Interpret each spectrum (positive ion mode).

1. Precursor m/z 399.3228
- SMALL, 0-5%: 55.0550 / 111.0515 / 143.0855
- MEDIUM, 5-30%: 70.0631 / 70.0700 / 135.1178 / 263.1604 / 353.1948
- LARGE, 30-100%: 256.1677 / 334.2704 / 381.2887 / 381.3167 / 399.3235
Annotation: Small ions: 143.0855 C11H11+, 135.1178 C10H15+, 55.0550 C4H7+. RT = 24.2 min

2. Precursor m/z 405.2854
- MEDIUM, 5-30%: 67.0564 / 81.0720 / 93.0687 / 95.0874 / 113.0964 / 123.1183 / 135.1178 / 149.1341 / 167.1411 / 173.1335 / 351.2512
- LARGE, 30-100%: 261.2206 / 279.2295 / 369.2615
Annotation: Small ions: 173.1335 C13H17+, 135.1178 C10H15+. RT = 24.2 min

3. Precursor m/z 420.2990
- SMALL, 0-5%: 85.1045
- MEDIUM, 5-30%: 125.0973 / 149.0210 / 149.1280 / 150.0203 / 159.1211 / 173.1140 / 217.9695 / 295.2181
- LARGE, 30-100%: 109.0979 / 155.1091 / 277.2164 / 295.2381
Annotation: Small ions: 149.1280 C6H17N2O2+, 125.0973 C8H13O+. RT = 24.2 min

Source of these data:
Source given for the study: vinegar
Mass spectrometer: Agilent 5977B,  TripleTOF5600
Material: commercial vinegar
Data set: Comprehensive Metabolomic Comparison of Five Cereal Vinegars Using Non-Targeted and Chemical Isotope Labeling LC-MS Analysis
